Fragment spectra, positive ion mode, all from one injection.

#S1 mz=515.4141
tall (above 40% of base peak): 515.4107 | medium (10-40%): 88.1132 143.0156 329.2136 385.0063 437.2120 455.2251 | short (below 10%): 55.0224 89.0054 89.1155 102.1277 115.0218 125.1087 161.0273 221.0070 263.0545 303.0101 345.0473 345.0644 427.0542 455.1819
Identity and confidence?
Small ions: 102.1277 C6H16N+, 88.1132 C5H14N+. Observed at 12.0 min.

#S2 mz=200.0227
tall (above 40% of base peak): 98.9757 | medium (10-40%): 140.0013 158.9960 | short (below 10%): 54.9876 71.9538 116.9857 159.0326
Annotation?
Reads as calcium adduct ion (CaC6H10NO4+). Observed at 16.2 min.

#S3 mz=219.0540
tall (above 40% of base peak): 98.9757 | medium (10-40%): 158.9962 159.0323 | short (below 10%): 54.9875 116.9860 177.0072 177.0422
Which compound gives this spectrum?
Reads as metal adduct ion. Observed at 16.8 min.

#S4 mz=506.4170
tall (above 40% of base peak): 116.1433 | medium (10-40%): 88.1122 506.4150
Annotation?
Ranked ion formulas (unconfirmed): C31H56NO4+, score 0.47. Small ions: 116.1433 C7H18N+, 88.1122 C5H14N+. Observed at 11.2 min.

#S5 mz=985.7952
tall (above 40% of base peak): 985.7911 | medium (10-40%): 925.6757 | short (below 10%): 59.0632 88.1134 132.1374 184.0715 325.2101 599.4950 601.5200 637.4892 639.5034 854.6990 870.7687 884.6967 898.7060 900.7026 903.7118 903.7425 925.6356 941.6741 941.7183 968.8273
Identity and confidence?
Best ion formula, uncertain: C63H105N2O6+. This ion alone may not settle the call. Observed at 10.0 min.

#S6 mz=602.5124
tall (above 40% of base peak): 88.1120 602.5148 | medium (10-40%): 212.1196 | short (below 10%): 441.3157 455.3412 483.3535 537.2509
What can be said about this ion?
Ranked ion formulas (unconfirmed): C38H68NO4+, score 0.19. Small ions: 88.1120 C5H14N+. Observed at 11.4 min.

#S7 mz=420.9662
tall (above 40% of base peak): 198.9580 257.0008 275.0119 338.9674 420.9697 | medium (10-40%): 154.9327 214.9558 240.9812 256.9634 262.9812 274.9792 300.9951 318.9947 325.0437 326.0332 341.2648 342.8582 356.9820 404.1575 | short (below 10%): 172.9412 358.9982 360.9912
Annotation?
Reads as inorganic or metal-containing ion. Observed at 12.0 min.

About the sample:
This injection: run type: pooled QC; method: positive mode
Data set: Metabolomics Workbench ST000669 - GNPS - Characterization of Retinal Exudates in Coats Disease - lipid profile
Keywords: Metabolomics Workbench, ST000669, MS analysis
